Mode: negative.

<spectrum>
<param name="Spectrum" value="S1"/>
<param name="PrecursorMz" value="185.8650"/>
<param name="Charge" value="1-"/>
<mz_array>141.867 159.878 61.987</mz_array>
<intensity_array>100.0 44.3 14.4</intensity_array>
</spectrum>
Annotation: Likely inorganic or metal-containing ion. Confidence 0.80. The spectrum may be mixed. tR 0.1 min. Energy setting: 30.

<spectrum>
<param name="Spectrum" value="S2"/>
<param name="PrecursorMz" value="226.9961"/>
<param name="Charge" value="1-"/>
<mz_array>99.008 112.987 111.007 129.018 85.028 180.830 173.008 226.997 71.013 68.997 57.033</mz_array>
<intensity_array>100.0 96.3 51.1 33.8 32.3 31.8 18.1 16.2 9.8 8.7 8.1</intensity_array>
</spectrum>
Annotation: Ion C6H8ClO7-, likely [M-H]- of C6H9ClO7; structure open. Confidence 0.79. tR 0.3 min. Energy setting: 30.
Structure candidates, most likely first: 8% O=C1OC(C(O)CO)C2(O)OC12O as [M+Cl]- | 7% 5-[(1S)-1,2-dihydroxyethyl]-4-hydroperoxyoxolane-2,3-dione, O=C1OC(C(O)CO)C(OO)C1=O as [M+Cl]- | 6% 5-[(1S)-1,2-dihydroxyethyl]-3,3-dihydroxyoxolane-2,4-dione, O=C1OC(C(O)CO)C(=O)C1(O)O as [M+Cl]- | 4% O=C(O)C(O)C(O)C(Cl)C(O)C(=O)O as [M-H]- (in silico) | 75% none of these
Annotated peaks: m/z 57.033 C3H5O- | m/z 68.997 C3HO2- | m/z 71.013 C3H3O2- | m/z 85.028 C4H5O2- | m/z 99.008 C4H3O3- | m/z 111.007 C5H3O3- | m/z 112.987 C4HO4- | m/z 129.018 C5H5O4- | m/z 173.008 C6H5O6- | m/z 226.997 precursor

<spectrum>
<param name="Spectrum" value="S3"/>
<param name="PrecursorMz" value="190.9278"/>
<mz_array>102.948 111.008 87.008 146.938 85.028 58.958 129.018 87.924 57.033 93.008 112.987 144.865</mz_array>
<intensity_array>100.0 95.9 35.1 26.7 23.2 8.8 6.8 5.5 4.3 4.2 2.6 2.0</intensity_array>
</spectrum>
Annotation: Likely inorganic or metal-containing ion. Confidence 0.80. The spectrum may be mixed. tR 0.9 min. Energy setting: 30.

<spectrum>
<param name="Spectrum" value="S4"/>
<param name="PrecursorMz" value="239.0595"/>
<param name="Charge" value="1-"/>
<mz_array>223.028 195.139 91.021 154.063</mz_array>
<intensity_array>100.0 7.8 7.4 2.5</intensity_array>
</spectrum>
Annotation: Tentative formulas, best first: C8H15O6S- (79% of fragment height). The first would be C8H16O6S as [M-H]-. Under C8H15O6S-: main product ions: 223.028 C7H11O6S-, 91.021 C3H7OS-. tR 1.0 min. Energy setting: 30.

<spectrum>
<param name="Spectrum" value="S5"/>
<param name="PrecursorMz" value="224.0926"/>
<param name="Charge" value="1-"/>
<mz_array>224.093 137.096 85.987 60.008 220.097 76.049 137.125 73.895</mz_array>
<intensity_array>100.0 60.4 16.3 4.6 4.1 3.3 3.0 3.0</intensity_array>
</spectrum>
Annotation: Best ion formula, uncertain: C11H14NO4-. Confidence 0.72. tR 1.1 min. Energy setting: 30.
Annotated peaks: m/z 60.008 CH2NO2- | m/z 85.987 C2NO3- | m/z 137.096 C9H13O- | m/z 224.093 precursor

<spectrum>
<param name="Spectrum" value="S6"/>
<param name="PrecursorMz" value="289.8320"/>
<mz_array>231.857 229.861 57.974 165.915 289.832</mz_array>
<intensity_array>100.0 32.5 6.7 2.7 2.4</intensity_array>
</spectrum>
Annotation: Likely inorganic or metal-containing ion. Confidence 0.80. tR 1.1 min. Energy setting: 30.

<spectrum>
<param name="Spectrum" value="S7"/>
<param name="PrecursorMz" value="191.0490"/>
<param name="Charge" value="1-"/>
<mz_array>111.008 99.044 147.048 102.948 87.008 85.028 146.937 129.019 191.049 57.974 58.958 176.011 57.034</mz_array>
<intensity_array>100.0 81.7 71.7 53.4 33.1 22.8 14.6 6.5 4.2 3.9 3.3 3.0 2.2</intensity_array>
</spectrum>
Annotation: Small ions: 87.008 C3H3O3-. tR 1.1 min. Energy setting: 30.

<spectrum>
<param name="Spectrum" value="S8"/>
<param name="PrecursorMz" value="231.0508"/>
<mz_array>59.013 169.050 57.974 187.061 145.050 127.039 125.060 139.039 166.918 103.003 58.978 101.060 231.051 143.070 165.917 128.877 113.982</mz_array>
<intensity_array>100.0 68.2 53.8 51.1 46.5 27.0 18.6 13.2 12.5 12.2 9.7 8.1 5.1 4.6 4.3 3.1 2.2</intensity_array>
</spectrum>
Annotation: Ion C9H11O7-, likely [M-H]- of C9H12O7; structure open. Confidence 0.85. tR 1.1 min. Energy setting: 30.
Structure candidates for C9H12O7 [M-H]-, most likely first: 6% 3-hydroxy-5-oxooxocane-2,3-dicarboxylic acid, O=C1CCCOC(C(=O)O)C(O)(C(=O)O)C1 | 4% O=C(O)CCCCC(=O)OC(=O)CC(=O)O (in silico) | 90% none of these
Annotated peaks: m/z 59.013 C2H3O2- | m/z 101.060 C5H9O2- | m/z 103.003 C3H3O4- | m/z 125.060 C7H9O2- | m/z 127.039 C6H7O3- | m/z 139.039 C7H7O3- | m/z 143.070 C7H11O3- | m/z 145.050 C6H9O4- | m/z 169.050 C8H9O4- | m/z 187.061 C8H11O5- | m/z 231.051 precursor

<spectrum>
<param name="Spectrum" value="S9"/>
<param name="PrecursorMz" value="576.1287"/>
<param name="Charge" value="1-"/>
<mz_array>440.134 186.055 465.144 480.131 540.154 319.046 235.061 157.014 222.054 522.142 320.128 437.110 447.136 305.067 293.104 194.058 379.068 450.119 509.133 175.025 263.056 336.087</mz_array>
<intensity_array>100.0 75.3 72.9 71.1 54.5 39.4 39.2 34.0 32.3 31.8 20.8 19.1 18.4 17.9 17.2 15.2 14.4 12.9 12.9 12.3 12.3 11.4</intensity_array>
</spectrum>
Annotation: Tentative formulas, best first: C31H22ClF3N3O3- (100% of fragment height). tR 1.2 min. Energy setting: 30.

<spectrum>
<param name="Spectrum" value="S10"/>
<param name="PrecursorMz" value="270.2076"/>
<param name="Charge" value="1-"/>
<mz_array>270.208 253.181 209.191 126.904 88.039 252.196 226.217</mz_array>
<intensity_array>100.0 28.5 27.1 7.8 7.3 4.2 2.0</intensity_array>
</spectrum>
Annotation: Losses from the precursor: H2O to 252.196. Small ions: 88.039 C3H6NO2-. tR 1.2 min. Energy setting: 30.

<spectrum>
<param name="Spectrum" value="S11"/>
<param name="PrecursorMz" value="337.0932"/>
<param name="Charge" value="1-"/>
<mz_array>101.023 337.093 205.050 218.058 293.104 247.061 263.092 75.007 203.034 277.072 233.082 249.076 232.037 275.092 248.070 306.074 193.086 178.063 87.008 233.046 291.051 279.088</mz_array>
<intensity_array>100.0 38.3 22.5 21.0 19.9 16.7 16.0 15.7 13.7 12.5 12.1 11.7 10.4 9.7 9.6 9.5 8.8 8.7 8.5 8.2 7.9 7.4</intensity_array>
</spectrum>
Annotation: Best ion formula, uncertain: C16H17O8-. Confidence 0.52. tR 1.3 min. Energy setting: 30.
Annotated peaks: m/z 75.007 C2H3O3- | m/z 87.008 C3H3O3- | m/z 101.023 C4H5O3- | m/z 193.086 C11H13O3- | m/z 203.034 C11H7O4- | m/z 205.050 C11H9O4- | m/z 247.061 C13H11O5- | m/z 249.076 C13H13O5- | m/z 275.092 C15H15O5- | m/z 337.093 precursor

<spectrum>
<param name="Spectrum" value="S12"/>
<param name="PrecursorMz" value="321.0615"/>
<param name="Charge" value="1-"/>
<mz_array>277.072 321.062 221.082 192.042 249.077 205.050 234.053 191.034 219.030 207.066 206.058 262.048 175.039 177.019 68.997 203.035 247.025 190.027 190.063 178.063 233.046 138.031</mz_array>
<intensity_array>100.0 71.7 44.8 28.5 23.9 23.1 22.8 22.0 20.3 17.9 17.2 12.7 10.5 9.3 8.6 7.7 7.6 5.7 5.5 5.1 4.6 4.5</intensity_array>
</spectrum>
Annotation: Ion C15H13O8-, likely [M-H]- of C15H14O8; structure open. Confidence 0.99. tR 1.3 min. Energy setting: 30.
Annotated peaks: m/z 68.997 C3HO2- | m/z 175.039 C10H7O3- | m/z 177.019 C9H5O4- | m/z 191.034 C10H7O4- | m/z 203.035 C11H7O4- | m/z 205.050 C11H9O4- | m/z 207.066 C11H11O4- | m/z 219.030 C11H7O5- | m/z 221.082 C12H13O4- | m/z 321.062 precursor

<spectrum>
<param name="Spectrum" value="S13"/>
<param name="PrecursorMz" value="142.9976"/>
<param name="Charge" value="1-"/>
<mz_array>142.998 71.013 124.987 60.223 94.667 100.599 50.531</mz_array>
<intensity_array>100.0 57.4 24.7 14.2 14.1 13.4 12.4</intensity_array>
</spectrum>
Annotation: Best ion formula, uncertain: C5H3O5-. This scan alone may not settle the call. Confidence 0.90. tR 1.5 min. Energy setting: 30.
Annotated peaks: m/z 71.013 C3H3O2- | m/z 142.998 precursor

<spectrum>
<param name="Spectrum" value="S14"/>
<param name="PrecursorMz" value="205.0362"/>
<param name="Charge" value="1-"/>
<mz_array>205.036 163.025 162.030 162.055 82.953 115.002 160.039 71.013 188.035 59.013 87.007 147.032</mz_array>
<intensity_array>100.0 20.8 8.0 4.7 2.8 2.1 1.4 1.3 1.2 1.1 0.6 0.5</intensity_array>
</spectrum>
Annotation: Tentative formulas, best first: C8H5N4O3- (67% of fragment height). Losses from the precursor: C2H2O to 163.025. Small ions: 71.013 C3H3O2-, 59.013 C2H3O2-. tR 1.5 min. Energy setting: 30.

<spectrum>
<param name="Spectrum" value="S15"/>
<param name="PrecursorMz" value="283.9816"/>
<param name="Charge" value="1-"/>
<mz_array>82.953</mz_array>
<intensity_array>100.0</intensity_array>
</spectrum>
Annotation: Likely inorganic or metal-containing ion. This scan alone may not settle the call. Confidence 0.78. tR 1.6 min. Energy setting: 30.

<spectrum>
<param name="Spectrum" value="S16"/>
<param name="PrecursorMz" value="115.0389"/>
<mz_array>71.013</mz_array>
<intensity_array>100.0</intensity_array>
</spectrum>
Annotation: Best ion formula, uncertain: C5H7O3-. This scan alone may not settle the call. Confidence 0.84. The spectrum may be mixed. tR 1.6 min. Energy setting: 30.
Annotated peaks: m/z 71.013 C3H3O2-

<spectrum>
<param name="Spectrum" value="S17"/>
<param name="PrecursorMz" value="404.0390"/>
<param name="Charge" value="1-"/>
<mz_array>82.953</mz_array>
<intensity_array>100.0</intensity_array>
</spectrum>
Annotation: Likely inorganic or metal-containing ion. Confidence 0.65. tR 1.8 min. Energy setting: 30.

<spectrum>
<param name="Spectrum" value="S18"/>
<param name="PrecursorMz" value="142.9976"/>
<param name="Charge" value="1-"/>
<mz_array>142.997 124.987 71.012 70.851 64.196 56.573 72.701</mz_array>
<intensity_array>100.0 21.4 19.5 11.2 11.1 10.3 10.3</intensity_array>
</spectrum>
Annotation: Best ion formula, uncertain: C5H3O5-. This scan alone may not settle the call. tR 1.8 min. Energy setting: 30.

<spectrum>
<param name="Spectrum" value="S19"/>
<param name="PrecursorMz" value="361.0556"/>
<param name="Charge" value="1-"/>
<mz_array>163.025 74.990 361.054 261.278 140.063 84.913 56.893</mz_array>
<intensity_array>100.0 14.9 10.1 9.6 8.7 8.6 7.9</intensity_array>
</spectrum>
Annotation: Tentative formulas, best first: C18H17O4S2- (66% of fragment height). tR 1.9 min. Energy setting: 30.

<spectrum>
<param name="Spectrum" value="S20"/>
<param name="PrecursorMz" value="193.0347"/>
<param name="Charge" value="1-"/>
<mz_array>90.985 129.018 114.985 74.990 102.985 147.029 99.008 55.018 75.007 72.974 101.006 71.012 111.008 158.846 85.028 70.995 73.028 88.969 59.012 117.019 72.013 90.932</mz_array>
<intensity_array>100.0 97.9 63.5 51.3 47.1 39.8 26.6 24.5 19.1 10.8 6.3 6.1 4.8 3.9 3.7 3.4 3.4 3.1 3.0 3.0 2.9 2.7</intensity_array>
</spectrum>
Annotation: The ion is C6H9O7-. Some main peaks are unassigned, so the spectrum may be mixed. tR 1.9 min. Energy setting: 30.

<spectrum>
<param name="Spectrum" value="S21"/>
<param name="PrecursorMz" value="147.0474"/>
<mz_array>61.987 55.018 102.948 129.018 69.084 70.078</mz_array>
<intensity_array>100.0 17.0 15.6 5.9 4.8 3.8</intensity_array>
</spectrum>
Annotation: Best ion formula, uncertain: C6H9O4-. The selected precursor is its M+2 isotope peak. The spectrum may be mixed. tR 1.9 min. Energy setting: 30.

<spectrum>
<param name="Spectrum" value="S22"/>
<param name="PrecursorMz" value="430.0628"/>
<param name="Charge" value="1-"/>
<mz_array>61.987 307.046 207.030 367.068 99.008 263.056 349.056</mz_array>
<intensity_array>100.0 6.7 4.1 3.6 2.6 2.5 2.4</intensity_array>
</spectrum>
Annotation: Tentative formulas, best first: C13H20NO13S- (100% of fragment height). tR 2.0 min. Energy setting: 30.

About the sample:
Sample origin: Arabidopsis thaliana
MS platform: Thermo Q Exactive HF hybrid Orbitrap
This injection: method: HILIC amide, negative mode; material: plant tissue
Dataset: Arabidopsis Nit1 knockout metabolomics
